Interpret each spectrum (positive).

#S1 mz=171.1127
55.055 7 C4H7+ (loss of C4H8N2O2)
57.034 10 C3H5O+ (loss of C5H10N2O)
72.044 50 C3H6NO+ (loss of C5H9NO)
72.081 12 C4H10N+ (loss of C4H5NO2)
75.055 5 C2H7N2O+ (loss of C6H8O)
83.085 12 C6H11+ (loss of C2H4N2O2)
86.096 17 C5H12N+ (loss of C3H3NO2)
89.071 100 C3H9N2O+ (loss of C5H6O)
98.060 50 C5H8NO+ (loss of C3H7NO)
112.112 7 C7H14N+ (loss of CHNO2)
115.087 80 C5H11N2O+ (loss of C3H4O)
125.098 18
143.118 11 C7H15N2O+ (loss of CO)
171.114 7 C8H15N2O2+ (precursor)
Interpretation: Likely formula C8H14N2O2 ([M+H]+, ion C8H15N2O2+). Observed at 445 s.

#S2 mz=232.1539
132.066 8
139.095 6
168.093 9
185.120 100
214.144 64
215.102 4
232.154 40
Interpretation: Losses from the precursor: H2O to 214.144. Small ions: 132.066 C5H10NO3+. Observed at 446 s.

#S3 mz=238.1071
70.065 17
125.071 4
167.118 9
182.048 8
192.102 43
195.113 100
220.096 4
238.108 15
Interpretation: Likely formula C12H15NO4 ([M+H]+, ion C12H16NO4+). Observed at 448 s.

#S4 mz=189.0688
86.097 8 C5H12N+ (loss of C2HNO2S)
114.037 86 C5H8NS+ (loss of C2H5NO2)
118.086 4 C5H12NO2+ (loss of C2HNS)
126.091 4 C7H12NO+ (loss of HNOS)
155.081 40 C7H11N2O2+ (loss of H2S)
156.089 29
189.069 100 C7H13N2O2S+ (precursor)
Interpretation: Ion formula probably C7H13N2O2S+. Observed at 448 s.

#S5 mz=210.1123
110.060 9 C6H8NO+ (loss of C5H8O2)
164.107 100 C10H14NO+ (loss of CH2O2)
210.112 82 C11H16NO3+ (precursor)
Interpretation: [M+H]+ of C11H15NO3; best candidate, uncertain: 2-(2-hydroxyethylamino)-3-phenylpropanoic acid, O=C(O)C(Cc1ccccc1)NCCO. Likely class: Carboxylic acids and derivatives. Observed at 449 s.
Chance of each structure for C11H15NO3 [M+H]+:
- 2-(2-hydroxyethylamino)-3-phenylpropanoic acid, O=C(O)C(Cc1ccccc1)NCCO 65%
- none of these 35%

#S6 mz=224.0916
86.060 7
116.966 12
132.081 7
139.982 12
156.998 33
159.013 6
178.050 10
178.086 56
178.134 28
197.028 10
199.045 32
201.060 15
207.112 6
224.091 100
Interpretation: Likely formula C11H13NO4 ([M+H]+, ion C11H14NO4+). Observed at 451 s.

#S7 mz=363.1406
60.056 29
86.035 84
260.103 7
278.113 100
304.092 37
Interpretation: Unassigned. Observed at 452 s.

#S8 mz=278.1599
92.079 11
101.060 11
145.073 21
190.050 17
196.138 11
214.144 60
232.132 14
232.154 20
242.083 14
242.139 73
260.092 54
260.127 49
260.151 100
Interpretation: Ion formula C12H24NO6+; adduct and structure open. This scan alone may not settle the call. Observed at 452 s.

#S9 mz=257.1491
84.081 5 C5H10N+ (loss of C7H11NO4)
114.128 8 C7H16N+ (loss of C5H5NO4)
140.071 6 C7H10NO2+ (loss of C5H11NO2)
146.027 9
165.103 10 C9H13N2O+ (loss of C3H8O3)
183.059 4
193.068 10
211.106 5
221.128 21 C12H17N2O2+ (loss of 2 H2O)
229.064 7
239.102 10
239.139 45 C12H19N2O3+ (loss of H2O)
240.049 7
257.151 100 C12H21N2O4+ (precursor)
Interpretation: Ion formula probably C12H21N2O4+. Observed at 453 s.

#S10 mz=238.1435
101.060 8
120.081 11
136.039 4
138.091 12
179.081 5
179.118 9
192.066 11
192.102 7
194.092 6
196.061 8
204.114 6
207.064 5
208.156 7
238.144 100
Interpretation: Ion formula probably C13H20NO3+. Observed at 454 s.

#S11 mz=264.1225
69.033 4 C4H5O+ (loss of C10H13NO3)
73.010 8
99.044 5 C5H7O2+ (loss of C9H11NO2)
107.049 4 C7H7O+ (loss of C7H11NO3)
149.060 83 C9H9O2+ (loss of C5H9NO2)
151.075 12 C9H11O2+ (loss of C5H7NO2)
190.089 7
205.092 7
218.092 33
218.114 5
223.062 3
246.113 6 C14H16NO3+ (loss of H2O)
264.124 100 C14H18NO4+ (precursor)
Interpretation: Ion formula probably C14H18NO4+. This ion alone may not settle the call. Observed at 455 s.

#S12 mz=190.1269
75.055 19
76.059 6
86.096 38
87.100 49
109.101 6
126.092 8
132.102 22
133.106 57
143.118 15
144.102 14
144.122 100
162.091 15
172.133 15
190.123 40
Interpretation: Ion formula C8H17N2O3+; adduct and structure open. What was isolated is the M+1 isotope of that ion. Observed at 455 s.

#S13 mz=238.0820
136.039 21 C7H6NO2+ (loss of C3H6N2O2)
158.056 8 C5H8N3O3+ (loss of C5H4O)
168.066 4 C8H10NO3+ (loss of C2H2N2O)
179.118 9
182.045 9 C8H8NO4+ (loss of C2H4N2)
194.092 41 C9H12N3O2+ (loss of CO2)
196.060 31 C9H10NO4+ (loss of CH2N2)
204.114 5
206.056 23 C9H8N3O3+ (loss of CH4O)
207.064 22 C9H9N3O3+•
208.156 8
210.087 17 C9H12N3O3+ (loss of CO)
221.140 5
238.083 100 C10H12N3O4+ (precursor)
Interpretation: Ion formula probably C10H12N3O4+. This ion alone may not settle the call. Observed at 456 s.

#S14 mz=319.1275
159.091 8 C10H11N2+ (loss of C6H8O5)
170.060 5 C11H8NO+ (loss of C5H11NO4)
174.113 5
211.087 23 C13H11N2O+ (loss of C3H8O4)
301.118 100 C16H17N2O4+ (loss of H2O)
302.113 6
319.129 100 C16H19N2O5+ (precursor)
Interpretation: Likely formula C16H18N2O5 ([M+H]+, ion C16H19N2O5+). Observed at 456 s.
Chance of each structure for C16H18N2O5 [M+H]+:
- 1-(9H-pyrido[3,4-b]indol-1-yl)pentane-1,2,3,4,5-pentol, OCC(O)C(O)C(O)C(O)c1nccc2c1[nH]c1ccccc12 (in silico) 11%
- OCc1cc2c([nH]c3ccccc32)c(C(O)C(O)C(O)CO)n1 6%
- 1-(1H-perimidin-2-yl)pentane-1,2,3,4,5-pentol, OCC(O)C(O)C(O)C(O)C1=Nc2cccc3cccc(c23)N1 4%
- none of these 79%

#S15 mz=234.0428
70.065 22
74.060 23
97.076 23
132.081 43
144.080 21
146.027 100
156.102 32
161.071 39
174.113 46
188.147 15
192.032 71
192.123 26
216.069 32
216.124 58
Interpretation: Likely formula C8H11NO5S ([M+H]+, ion C8H12NO5S+). Observed at 459 s.

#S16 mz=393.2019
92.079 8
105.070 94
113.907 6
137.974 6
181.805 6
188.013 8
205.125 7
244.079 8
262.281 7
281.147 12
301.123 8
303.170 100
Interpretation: Small ions: 105.070 C8H9+. Tentative formulas, best first: C20H29N2O6+ (score 0.17, explains 48%). Observed at 459 s.

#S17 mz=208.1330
55.055 4 C4H7+ (loss of C8H11NO2)
83.049 2 C5H7O+ (loss of C7H11NO)
101.060 11 C5H9O2+ (loss of C7H9N)
108.081 32 C7H10N+ (loss of C5H8O2)
208.133 100 C12H18NO2+ (precursor)
Interpretation: Likely formula C12H18NO2 ([M]+, ion C12H18NO2+). Observed at 460 s.

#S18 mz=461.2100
54.936 4
54.954 5
63.019 5
218.220 6
224.090 7 C9H15NNaO4+
242.100 100 C9H17NNaO5+
260.097 14 C7H18NO9+
313.124 13 C10H21N2O9+ (loss of C8H13NaO)
331.135 20
333.271 6
429.520 7
443.186 24
Interpretation: Tentatively pantothenic acid, CC(C)(CO)C(O)C(=O)NCCC(=O)O or a related isomer (C9H17NO5, [2M+Na]+). This ion alone may not settle the call. Observed at 460 s.

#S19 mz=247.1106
56.050 17 C3H6N+ (loss of C7H13NO3S)
70.065 22 C4H8N+ (loss of C6H11NO3S)
104.053 72 C4H10NS+ (loss of C6H9NO3)
112.087 18
116.071 100 C5H10NO2+ (loss of C5H9NOS)
181.061 14
182.081 4 C9H12NO3+ (loss of CH7NS)
199.071 6
199.108 11 C9H15N2O3+ (loss of CH4S)
247.110 58 C10H19N2O3S+ (precursor)
Interpretation: Likely Methionylproline, CSCCC(N)C(=O)N1CCCC1C(=O)O or a close isomer (C10H18N2O3S, [M+H]+). Likely class: Carboxylic acids and derivatives. Observed at 462 s.
Chance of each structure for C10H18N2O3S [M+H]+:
- Methionylproline, CSCCC(N)C(=O)N1CCCC1C(=O)O 73%
- none of these 27%

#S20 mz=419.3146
57.070 42 C4H9+
71.086 100 C5H11+
85.101 57 C6H13+
103.942 6
149.023 67 C8H5O3+
173.130 8
213.021 7
298.767 8
400.279 7
Interpretation: Likely formula C26H42O4 ([M+H]+, ion C26H43O4+). Likely class: Benzene and substituted derivatives. Observed at 462 s.
Chance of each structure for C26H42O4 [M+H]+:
- Diisononyl phthalate, CC(C)CCCCCCOC(=O)c1ccccc1C(=O)OCCCCCCC(C)C 30%
- Bis(3,5,5-trimethylhexyl) phthalate, CC(CCOC(=O)c1ccccc1C(=O)OCCC(C)CC(C)(C)C)CC(C)(C)C 5%
- bis(2,4-dimethylheptyl) benzene-1,2-dicarboxylate, CCCC(C)CC(C)COC(=O)c1ccccc1C(=O)OCC(C)CC(C)CCC 3%
- none of these 62%

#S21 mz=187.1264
56.050 6 C3H6N+ (loss of C6H13NS)
58.065 7 C3H8N+ (loss of C6H11NS)
72.081 7 C4H10N+ (loss of C5H9NS)
74.060 6
83.086 16 C6H11+ (loss of C3H8N2S)
86.097 23 C5H12N+ (loss of C4H7NS)
88.021 95 C3H6NS+ (loss of C6H13N)
101.071 23
142.123 17
143.118 7
159.113 10
163.939 6
164.023 7
187.126 100 C9H19N2S+ (precursor)
Interpretation: Tentatively 3-cyclohexyl-1,1-dimethylthiourea, CN(C)C(=S)NC1CCCCC1 or a related isomer (C9H18N2S, [M+H]+). Observed at 462 s.
Chance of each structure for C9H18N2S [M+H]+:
- 3-cyclohexyl-1,1-dimethylthiourea, CN(C)C(=S)NC1CCCCC1 37%
- none of these 63%

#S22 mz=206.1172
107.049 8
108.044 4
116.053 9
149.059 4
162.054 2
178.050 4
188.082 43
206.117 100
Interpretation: Ion formula probably C12H16NO2+. This ion alone may not settle the call. Observed at 465 s.

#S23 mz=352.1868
72.081 34 C4H10N+
136.076 92 C8H10NO+
166.888 5
197.971 5
235.144 100 C13H19N2O2+ (loss of C4H7NO3)
238.116 35
253.118 33 C12H17N2O4+ (loss of C5H9NO)
263.138 18 C14H19N2O3+ (loss of C3H7NO2)
268.138 7
290.151 4 C15H20N3O3+ (loss of C2H6O2)
298.148 8
308.158 5
334.132 11
352.185 14 C17H26N3O5+ (precursor)
Interpretation: Tentatively Tyr-Ala-Val, CC(NC(=O)C(N)Cc1ccc(O)cc1)C(=O)NC(C(=O)O)C(C)C or a related isomer (C17H25N3O5, [M+H]+). Observed at 465 s.
Chance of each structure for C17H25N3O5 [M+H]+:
- Tyr-Val-Ala, CC(NC(=O)C(NC(=O)C(N)Cc1ccc(O)cc1)C(C)C)C(=O)O 7%
- Tyr-Ala-Val, CC(NC(=O)C(N)Cc1ccc(O)cc1)C(=O)NC(C(=O)O)C(C)C 6%
- none of these 87%

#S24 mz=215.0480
84.044 7 C4H6NO+ (loss of C4H5NO2S)
86.096 6
125.071 11 C6H9N2O+ (loss of C2H2O2S)
132.102 6
169.061 100 C7H9N2O3+ (loss of CH2S)
169.097 4
169.132 4
215.049 27 C8H11N2O3S+ (precursor)
Interpretation: Ion formula probably C8H11N2O3S+. The call may need more than this one scan. Observed at 469 s.

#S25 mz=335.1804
122.060 10 C7H8NO+
124.076 9 C7H10NO+
158.081 9 C7H12NO3+ (loss of C7H15NO4)
192.102 6 C11H14NO2+ (loss of C3H13NO5)
203.139 7 C9H19N2O3+ (loss of C5H8O4)
235.144 20 C13H19N2O2+ (loss of CH8O5)
253.155 4 C13H21N2O3+ (loss of CH6O4)
281.149 100 C14H21N2O4+ (loss of 3 H2O)
299.160 10 C14H23N2O5+ (loss of 2 H2O)
317.114 4
317.170 6 C14H25N2O6+ (loss of H2O)
Interpretation: Likely formula C14H26N2O7 ([M+H]+, ion C14H27N2O7+). Observed at 470 s.

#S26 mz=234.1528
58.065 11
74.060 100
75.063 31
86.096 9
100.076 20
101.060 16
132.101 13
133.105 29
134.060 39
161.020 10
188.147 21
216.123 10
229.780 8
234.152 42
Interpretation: Tentatively Ile-Thr, CCC(C)C(N)C(=O)NC(C(=O)O)C(C)O or a related isomer (C10H20N2O4, [M+H]+). Likely class: Carboxylic acids and derivatives. What was isolated is the M+1 isotope of that ion. Observed at 470 s.

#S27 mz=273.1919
70.065 8 C4H8N+
84.081 6 C5H10N+ (loss of C7H15N3O3)
86.096 15 C5H12N+ (loss of C7H13N3O3)
115.087 14 C5H11N2O+ (loss of C7H14N2O2)
116.071 9 C5H10NO2+ (loss of C7H15N3O)
160.061 6
163.087 5 C9H11N2O+ (loss of C3H14N2O2)
167.118 4 C9H15N2O+ (loss of C3H10N2O2)
172.108 7 C7H14N3O2+ (loss of C5H11NO)
185.128 15 C9H17N2O2+ (loss of C3H8N2O)
186.113 23 C9H16NO3+ (loss of C3H9N3)
203.137 16
242.150 13 C11H20N3O3+ (loss of CH5N)
273.192 100 C12H25N4O3+ (precursor)
Interpretation: Likely formula C12H24N4O3 ([M+H]+, ion C12H25N4O3+). Likely class: Carboxylic acids and derivatives. Observed at 471 s.
Chance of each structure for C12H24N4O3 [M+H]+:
- CCCC(=O)NC(CCCNC(=NC)NC)C(=O)O 21%
- none of these 79%

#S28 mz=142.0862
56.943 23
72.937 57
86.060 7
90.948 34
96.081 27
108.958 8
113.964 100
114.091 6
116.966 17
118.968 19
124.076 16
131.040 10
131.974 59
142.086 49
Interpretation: Ion formula probably C7H12NO2+. Some main peaks are unassigned, so the spectrum may be mixed. Observed at 472 s.

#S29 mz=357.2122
70.065 6 C4H8N+
74.889 5
86.096 100 C5H12N+
92.081 8
131.117 27 C6H15N2O+
225.123 21 C11H17N2O3+ (loss of C5H12N2O2)
226.118 7 C10H16N3O3+ (loss of C6H13NO2)
242.150 52 C11H20N3O3+ (loss of C5H9NO2)
357.211 56 C16H29N4O5+ (precursor)
Interpretation: Ion formula probably C16H29N4O5+. This scan alone may not settle the call. Observed at 472 s.
Chance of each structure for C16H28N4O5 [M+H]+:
- Ile-Gln-Pro, CCC(C)C(N)C(=O)NC(CCC(N)=O)C(=O)N1CCCC1C(=O)O 16%
- Leu-Gln-Pro, CC(C)CC(N)C(=O)NC(CCC(N)=O)C(=O)N1CCCC1C(=O)O 3%
- none of these 81%

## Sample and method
Sample origin: Homo sapiens
Sample: material: stool; treatment: omnivore diet; extract: lyophilized; method: LC-MS/MS positive, data-dependent MS2 setting IE1
Data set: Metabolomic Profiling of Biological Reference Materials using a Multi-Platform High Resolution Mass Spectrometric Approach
